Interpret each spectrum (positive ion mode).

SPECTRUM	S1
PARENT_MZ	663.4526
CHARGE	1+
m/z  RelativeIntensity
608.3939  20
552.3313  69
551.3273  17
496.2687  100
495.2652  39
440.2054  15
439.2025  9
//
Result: Likely Tris(2,4-di-tert-butylphenyl)phosphate, CC(C)(C)c1ccc(OP(=O)(Oc2ccc(C(C)(C)C)cc2C(C)(C)C)Oc2ccc(C(C)(C)C)cc2C(C)(C)C)c(C(C)(C)C)c1 (C42H63O4P, [M+H]+). Elutes at 1310 s.
Peaks:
439.2025 = C26H32O4P+
495.2652 = C30H40O4P+
551.3273 = C34H48O4P+
552.3313 = C34H49O4P+•
608.3939 = C38H57O4P+•
Possible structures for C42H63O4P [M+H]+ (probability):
Tris(2,4-di-tert-butylphenyl)phosphate, CC(C)(C)c1ccc(OP(=O)(Oc2ccc(C(C)(C)C)cc2C(C)(C)C)Oc2ccc(C(C)(C)C)cc2C(C)(C)C)c(C(C)(C)C)c1: 82%
something else: 18%

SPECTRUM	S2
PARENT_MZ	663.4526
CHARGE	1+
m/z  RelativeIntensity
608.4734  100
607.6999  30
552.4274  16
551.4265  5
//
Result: Composition C42H64O4P+; not identified further. A better scan would help confirm this. Some main peaks are unassigned, so the spectrum may be mixed. Elutes at 1310 s.

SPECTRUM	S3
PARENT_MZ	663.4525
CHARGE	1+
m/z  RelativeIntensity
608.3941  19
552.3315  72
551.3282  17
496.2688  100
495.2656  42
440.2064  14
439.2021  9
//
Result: Likely Tris(2,4-di-tert-butylphenyl)phosphate, CC(C)(C)c1ccc(OP(=O)(Oc2ccc(C(C)(C)C)cc2C(C)(C)C)Oc2ccc(C(C)(C)C)cc2C(C)(C)C)c(C(C)(C)C)c1 (C42H63O4P, [M+H]+). Elutes at 1300 s.
Peaks:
439.2021 = C26H32O4P+
495.2656 = C30H40O4P+
551.3282 = C34H48O4P+
552.3315 = C34H49O4P+•
608.3941 = C38H57O4P+•
Possible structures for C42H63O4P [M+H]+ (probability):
Tris(2,4-di-tert-butylphenyl)phosphate, CC(C)(C)c1ccc(OP(=O)(Oc2ccc(C(C)(C)C)cc2C(C)(C)C)Oc2ccc(C(C)(C)C)cc2C(C)(C)C)c(C(C)(C)C)c1: 82%
something else: 18%

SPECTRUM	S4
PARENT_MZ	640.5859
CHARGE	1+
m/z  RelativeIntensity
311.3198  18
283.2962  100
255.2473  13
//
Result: Composition C39H78NO5+; not identified further. A better scan would help confirm this. Some main peaks are unassigned, so the spectrum may be mixed. Elutes at 1306 s.

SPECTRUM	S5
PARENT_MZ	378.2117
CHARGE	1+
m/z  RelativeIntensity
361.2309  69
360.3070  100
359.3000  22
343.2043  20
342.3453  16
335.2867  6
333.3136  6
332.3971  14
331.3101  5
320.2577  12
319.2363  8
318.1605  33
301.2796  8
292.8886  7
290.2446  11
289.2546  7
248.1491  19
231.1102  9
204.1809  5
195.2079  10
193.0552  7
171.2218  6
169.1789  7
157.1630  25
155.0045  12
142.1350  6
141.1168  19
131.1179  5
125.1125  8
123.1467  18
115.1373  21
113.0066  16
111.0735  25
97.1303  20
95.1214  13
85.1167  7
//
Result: Tentative composition C17H32NO8+. A better scan would help confirm this. Some main peaks are unassigned, so the spectrum may be mixed. Elutes at 1298 s.

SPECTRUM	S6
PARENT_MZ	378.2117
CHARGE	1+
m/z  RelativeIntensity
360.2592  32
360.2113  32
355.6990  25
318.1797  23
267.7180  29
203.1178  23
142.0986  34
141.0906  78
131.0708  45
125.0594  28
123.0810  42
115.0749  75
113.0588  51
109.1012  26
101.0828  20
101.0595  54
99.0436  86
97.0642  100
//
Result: Tentative composition C17H32NO8+. A better scan would help confirm this. Elutes at 1297 s.
Peaks:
97.0642 = C6H9O+
99.0436 = C5H7O2+
101.0595 = C5H9O2+
109.1012 = C8H13+
113.0588 = C6H9O2+
115.0749 = C6H11O2+
123.0810 = C8H11O+
125.0594 = C7H9O2+
131.0708 = C6H11O3+
141.0906 = C8H13O2+

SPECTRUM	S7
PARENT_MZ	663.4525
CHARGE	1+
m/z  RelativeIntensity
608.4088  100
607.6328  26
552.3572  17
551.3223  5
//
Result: Likely Tris(2,4-di-tert-butylphenyl)phosphate, CC(C)(C)c1ccc(OP(=O)(Oc2ccc(C(C)(C)C)cc2C(C)(C)C)Oc2ccc(C(C)(C)C)cc2C(C)(C)C)c(C(C)(C)C)c1 (C42H63O4P, [M+H]+). Class: Organic phosphoric acids and derivatives. A better scan would help confirm this. Elutes at 1301 s.
Possible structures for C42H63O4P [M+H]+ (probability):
Tris(2,4-di-tert-butylphenyl)phosphate, CC(C)(C)c1ccc(OP(=O)(Oc2ccc(C(C)(C)C)cc2C(C)(C)C)Oc2ccc(C(C)(C)C)cc2C(C)(C)C)c(C(C)(C)C)c1: 78%
something else: 22%

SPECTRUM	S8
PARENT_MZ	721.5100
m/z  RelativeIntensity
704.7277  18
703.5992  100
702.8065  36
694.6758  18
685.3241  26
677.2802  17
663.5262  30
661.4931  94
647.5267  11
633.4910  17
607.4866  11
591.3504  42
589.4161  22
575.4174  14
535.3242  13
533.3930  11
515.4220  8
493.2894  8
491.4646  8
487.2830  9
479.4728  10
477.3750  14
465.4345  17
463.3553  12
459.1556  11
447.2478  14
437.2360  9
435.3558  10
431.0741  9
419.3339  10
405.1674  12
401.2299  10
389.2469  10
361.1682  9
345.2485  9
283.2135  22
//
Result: Tentative composition C38H73O12+. A better scan would help confirm this. Elutes at 1300 s.

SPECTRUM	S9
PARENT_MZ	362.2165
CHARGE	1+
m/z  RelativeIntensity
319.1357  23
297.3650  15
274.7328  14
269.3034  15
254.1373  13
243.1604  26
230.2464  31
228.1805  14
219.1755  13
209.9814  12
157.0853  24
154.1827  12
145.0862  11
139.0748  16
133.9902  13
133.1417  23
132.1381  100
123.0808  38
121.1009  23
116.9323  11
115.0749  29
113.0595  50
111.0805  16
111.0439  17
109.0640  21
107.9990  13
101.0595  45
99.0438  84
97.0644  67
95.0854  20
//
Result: Composition C17H32NO7+; not identified further. A better scan would help confirm this. Elutes at 1306 s.
Peaks:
95.0854 = C7H11+
97.0644 = C6H9O+
99.0438 = C5H7O2+
101.0595 = C5H9O2+
109.0640 = C7H9O+
111.0439 = C6H7O2+
111.0805 = C7H11O+
113.0595 = C6H9O2+
115.0749 = C6H11O2+
121.1009 = C9H13+
123.0808 = C8H11O+
139.0748 = C8H11O2+
145.0862 = C7H13O3+
157.0853 = C8H13O3+
219.1755 = C15H23O+
230.2464 = C14H32NO+
243.1604 = C13H23O4+

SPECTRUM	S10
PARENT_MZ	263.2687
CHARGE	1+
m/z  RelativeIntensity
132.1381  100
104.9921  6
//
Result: Tentative composition C14H35N2O2+. Elutes at 1312 s.
Peaks:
132.1381 = C7H18NO+

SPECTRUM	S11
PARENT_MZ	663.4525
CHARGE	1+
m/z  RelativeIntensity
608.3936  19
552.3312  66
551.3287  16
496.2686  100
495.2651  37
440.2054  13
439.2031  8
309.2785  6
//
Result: Likely Tris(2,4-di-tert-butylphenyl)phosphate, CC(C)(C)c1ccc(OP(=O)(Oc2ccc(C(C)(C)C)cc2C(C)(C)C)Oc2ccc(C(C)(C)C)cc2C(C)(C)C)c(C(C)(C)C)c1 (C42H63O4P, [M+H]+). Elutes at 1323 s.

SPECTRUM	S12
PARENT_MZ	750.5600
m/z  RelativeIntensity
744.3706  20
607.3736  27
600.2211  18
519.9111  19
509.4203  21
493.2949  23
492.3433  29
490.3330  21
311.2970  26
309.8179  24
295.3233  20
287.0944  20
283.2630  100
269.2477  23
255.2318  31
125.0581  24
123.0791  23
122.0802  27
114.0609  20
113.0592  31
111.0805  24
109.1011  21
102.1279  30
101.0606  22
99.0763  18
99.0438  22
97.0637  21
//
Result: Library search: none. No confident formula. Fragments with one fitting formula: 122.0802 C4H12NO3+, 109.1011 C8H13+, 102.1279 C6H16N+, 101.0606 C5H9O2+. Elutes at 1319 s.

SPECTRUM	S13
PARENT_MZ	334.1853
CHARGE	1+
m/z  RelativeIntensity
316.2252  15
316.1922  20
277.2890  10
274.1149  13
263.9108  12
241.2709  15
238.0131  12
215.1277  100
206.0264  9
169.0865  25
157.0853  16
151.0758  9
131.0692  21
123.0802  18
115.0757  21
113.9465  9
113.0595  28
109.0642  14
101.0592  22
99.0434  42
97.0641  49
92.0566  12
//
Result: Tentative composition C15H28NO7+. This spectrum alone may not be enough to confirm it. Elutes at 1315 s.
Peaks:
97.0641 = C6H9O+
99.0434 = C5H7O2+
101.0592 = C5H9O2+
109.0642 = C7H9O+
113.0595 = C6H9O2+
115.0757 = C6H11O2+
123.0802 = C8H11O+
131.0692 = C6H11O3+
151.0758 = C9H11O2+
157.0853 = C8H13O3+
169.0865 = C9H13O3+
215.1277 = C11H19O4+

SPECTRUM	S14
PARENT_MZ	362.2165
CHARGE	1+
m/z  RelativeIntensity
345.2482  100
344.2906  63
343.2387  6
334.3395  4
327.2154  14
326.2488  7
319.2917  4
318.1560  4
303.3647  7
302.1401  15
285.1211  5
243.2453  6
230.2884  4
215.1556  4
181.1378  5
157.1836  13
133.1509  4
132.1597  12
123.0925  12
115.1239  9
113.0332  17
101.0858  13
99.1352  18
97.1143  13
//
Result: Composition C17H32NO7+; not identified further. A better scan would help confirm this. Some main peaks are unassigned, so the spectrum may be mixed. Elutes at 1307 s.

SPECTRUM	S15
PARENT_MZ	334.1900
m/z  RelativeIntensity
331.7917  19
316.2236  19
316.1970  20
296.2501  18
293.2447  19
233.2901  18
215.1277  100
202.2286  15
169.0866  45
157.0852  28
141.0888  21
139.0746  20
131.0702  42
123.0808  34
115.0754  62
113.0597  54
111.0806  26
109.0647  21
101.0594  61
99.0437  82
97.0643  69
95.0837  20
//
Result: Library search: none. No confident formula. Fragments with one fitting formula: 123.0808 C8H11O+. Elutes at 1298 s.

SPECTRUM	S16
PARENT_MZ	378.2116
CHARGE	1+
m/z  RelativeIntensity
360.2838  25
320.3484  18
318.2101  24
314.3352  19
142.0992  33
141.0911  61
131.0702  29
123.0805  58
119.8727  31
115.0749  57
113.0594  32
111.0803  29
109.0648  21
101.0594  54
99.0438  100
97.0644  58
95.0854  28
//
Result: Tentative composition C17H32NO8+. A better scan would help confirm this. Elutes at 1311 s.
Peaks:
95.0854 = C7H11+
97.0644 = C6H9O+
99.0438 = C5H7O2+
101.0594 = C5H9O2+
109.0648 = C7H9O+
111.0803 = C7H11O+
113.0594 = C6H9O2+
115.0749 = C6H11O2+
123.0805 = C8H11O+
131.0702 = C6H11O3+
141.0911 = C8H13O2+

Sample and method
Mass spectrometer: LTQ Velos ETD
Study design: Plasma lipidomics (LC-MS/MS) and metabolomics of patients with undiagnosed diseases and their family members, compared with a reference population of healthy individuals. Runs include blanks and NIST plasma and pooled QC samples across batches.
Run type: blank
Method: LC-MS/MS lipidomics, positive mode
Project: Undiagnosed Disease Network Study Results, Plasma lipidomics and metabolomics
